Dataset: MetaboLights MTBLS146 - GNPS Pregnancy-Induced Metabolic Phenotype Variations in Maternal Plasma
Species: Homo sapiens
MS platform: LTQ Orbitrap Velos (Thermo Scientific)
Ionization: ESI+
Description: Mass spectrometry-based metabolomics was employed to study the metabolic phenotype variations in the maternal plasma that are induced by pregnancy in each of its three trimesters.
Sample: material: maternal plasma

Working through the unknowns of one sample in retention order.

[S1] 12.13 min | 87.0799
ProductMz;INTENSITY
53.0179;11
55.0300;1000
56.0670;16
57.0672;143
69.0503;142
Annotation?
Best ion formula, uncertain: C5H11O+. This scan alone may not settle the call. Some main peaks are unassigned, so the spectrum may be mixed.

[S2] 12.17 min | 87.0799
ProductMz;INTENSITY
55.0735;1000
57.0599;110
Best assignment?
The ion is C5H11O+. This scan alone may not settle the call. Some main peaks are unassigned, so the spectrum may be mixed.

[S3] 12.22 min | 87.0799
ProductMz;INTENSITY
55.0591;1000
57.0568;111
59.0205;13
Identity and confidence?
The ion is C5H11O+. This scan alone may not settle the call. Some main peaks are unassigned, so the spectrum may be mixed.

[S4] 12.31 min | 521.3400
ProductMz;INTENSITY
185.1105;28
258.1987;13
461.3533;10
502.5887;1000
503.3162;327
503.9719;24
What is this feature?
Best ion formula, uncertain: C26H51NO7P+. The selected precursor is its M+1 isotope peak.

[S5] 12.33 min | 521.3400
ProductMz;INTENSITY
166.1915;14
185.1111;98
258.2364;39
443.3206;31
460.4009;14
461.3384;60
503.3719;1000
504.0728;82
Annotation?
Best ion formula, uncertain: C26H51NO7P+. The selected precursor is its M+1 isotope peak.

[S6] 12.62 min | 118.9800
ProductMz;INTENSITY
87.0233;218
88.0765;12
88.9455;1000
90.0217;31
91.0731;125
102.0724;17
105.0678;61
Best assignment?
Reads as inorganic or metal-containing ion. This scan alone may not settle the call.

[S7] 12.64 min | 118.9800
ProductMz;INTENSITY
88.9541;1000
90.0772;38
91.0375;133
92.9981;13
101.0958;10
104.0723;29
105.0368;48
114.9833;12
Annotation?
Reads as inorganic or metal-containing ion. This scan alone may not settle the call.

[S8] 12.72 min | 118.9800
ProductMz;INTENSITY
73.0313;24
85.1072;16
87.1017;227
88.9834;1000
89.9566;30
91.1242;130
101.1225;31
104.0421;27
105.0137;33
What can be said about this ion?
Reads as inorganic or metal-containing ion. This scan alone may not settle the call.

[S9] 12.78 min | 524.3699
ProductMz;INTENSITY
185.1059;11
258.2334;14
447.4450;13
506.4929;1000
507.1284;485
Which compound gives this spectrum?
Best ion formula, uncertain: C26H55NO7P+. This scan alone may not settle the call. Some main peaks are unassigned, so the spectrum may be mixed.

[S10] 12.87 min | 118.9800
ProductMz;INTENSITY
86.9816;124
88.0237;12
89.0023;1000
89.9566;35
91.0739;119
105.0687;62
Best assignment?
Reads as inorganic or metal-containing ion. This scan alone may not settle the call.

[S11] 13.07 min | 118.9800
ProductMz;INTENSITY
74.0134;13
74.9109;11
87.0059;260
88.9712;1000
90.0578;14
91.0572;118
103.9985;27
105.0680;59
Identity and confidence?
Reads as inorganic or metal-containing ion.

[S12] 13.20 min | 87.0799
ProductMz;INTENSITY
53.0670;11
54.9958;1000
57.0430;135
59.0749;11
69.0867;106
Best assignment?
Best ion formula, uncertain: C5H11O+. This scan alone may not settle the call. Some main peaks are unassigned, so the spectrum may be mixed.

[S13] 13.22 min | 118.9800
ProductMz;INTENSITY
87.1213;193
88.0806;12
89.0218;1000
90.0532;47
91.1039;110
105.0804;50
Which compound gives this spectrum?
Reads as inorganic or metal-containing ion. This scan alone may not settle the call.

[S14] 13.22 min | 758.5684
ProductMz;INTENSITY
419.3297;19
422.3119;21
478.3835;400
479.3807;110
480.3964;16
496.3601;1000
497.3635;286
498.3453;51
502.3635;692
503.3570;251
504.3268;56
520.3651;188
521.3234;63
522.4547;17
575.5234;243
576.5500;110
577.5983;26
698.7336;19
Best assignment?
Best ion formula, uncertain: C42H81NO8P+. This scan alone may not settle the call.

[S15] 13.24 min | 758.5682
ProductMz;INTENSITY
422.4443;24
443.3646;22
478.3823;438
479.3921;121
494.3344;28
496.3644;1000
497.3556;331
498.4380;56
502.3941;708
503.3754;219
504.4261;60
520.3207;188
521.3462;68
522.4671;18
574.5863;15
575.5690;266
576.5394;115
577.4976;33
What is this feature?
The ion is C42H81NO8P+. This scan alone may not settle the call.

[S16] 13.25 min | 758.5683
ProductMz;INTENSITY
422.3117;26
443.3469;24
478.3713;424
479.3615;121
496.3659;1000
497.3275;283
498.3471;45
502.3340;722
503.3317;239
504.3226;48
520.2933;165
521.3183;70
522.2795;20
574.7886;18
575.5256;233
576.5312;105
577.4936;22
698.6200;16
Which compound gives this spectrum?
The ion is C42H81NO8P+. This scan alone may not settle the call.

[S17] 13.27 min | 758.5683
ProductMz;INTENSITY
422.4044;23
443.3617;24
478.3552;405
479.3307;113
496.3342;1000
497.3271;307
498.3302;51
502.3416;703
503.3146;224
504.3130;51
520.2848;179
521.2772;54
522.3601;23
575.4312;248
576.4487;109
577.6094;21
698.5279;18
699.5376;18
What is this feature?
Best ion formula, uncertain: C42H81NO8P+. This scan alone may not settle the call.
Fragment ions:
  478.3552 = C28H48NO5+
  503.3146 = C26H48O7P+
  504.3130 = C25H47NO7P+

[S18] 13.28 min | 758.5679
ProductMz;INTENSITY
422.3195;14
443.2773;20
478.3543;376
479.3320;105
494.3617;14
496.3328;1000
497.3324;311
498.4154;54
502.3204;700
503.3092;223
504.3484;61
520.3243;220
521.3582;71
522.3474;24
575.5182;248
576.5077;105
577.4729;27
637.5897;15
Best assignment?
Best ion formula, uncertain: C42H81NO8P+. This scan alone may not settle the call.
Fragment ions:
  478.3543 = C28H48NO5+
  498.4154 = C29H56NO5+
  503.3092 = C26H48O7P+
  521.3582 = C27H54O7P+
  576.5077 = C33H71NO4P+

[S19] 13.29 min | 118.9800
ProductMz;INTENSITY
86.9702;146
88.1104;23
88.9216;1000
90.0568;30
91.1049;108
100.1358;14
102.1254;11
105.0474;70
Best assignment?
Reads as inorganic or metal-containing ion. This scan alone may not settle the call.

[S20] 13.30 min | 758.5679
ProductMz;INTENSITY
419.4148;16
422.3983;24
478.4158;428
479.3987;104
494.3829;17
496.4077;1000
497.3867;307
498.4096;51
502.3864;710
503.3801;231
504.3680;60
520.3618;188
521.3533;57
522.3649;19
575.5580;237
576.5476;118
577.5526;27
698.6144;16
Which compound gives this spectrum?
Best ion formula, uncertain: C42H81NO8P+. This scan alone may not settle the call.
Fragment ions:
  496.4077 = C26H59NO5P+
  575.5580 = C35H76O3P+

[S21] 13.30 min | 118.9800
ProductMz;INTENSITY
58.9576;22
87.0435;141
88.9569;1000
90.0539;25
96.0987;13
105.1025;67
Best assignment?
Reads as inorganic or metal-containing ion. This scan alone may not settle the call.

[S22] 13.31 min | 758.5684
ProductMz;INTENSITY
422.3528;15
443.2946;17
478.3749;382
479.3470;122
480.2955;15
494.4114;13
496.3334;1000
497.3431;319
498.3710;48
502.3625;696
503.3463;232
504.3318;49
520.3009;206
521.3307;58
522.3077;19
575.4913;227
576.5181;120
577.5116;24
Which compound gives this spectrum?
Tentatively the lipid PC 34:2 (C42H80NO8P, [M+H]+). This scan alone may not settle the call.
Fragment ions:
  479.3470 = C25H52O6P+
  498.3710 = C28H53NO4P+
  502.3625 = C27H53NO5P+
  503.3463 = C27H52O6P+
  520.3009 = C25H47NO8P+

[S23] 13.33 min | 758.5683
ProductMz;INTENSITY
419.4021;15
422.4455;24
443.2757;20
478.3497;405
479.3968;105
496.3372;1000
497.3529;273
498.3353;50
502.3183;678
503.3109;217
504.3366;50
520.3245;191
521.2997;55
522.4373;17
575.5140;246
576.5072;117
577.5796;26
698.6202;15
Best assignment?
Best ion formula, uncertain: C42H81NO8P+. This scan alone may not settle the call.
Fragment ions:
  496.3372 = C24H51NO7P+
  498.3353 = C27H49NO5P+
  503.3109 = C26H48O7P+
  576.5072 = C33H71NO4P+

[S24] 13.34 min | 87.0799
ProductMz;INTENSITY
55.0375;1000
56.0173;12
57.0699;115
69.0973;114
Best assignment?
The ion is C5H11O+. This scan alone may not settle the call. Some main peaks are unassigned, so the spectrum may be mixed.

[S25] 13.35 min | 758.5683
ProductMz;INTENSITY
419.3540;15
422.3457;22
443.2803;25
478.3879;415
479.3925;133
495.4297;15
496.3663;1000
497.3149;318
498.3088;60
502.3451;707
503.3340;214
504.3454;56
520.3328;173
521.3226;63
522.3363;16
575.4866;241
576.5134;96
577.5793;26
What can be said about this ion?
The ion is C42H81NO8P+. This scan alone may not settle the call.
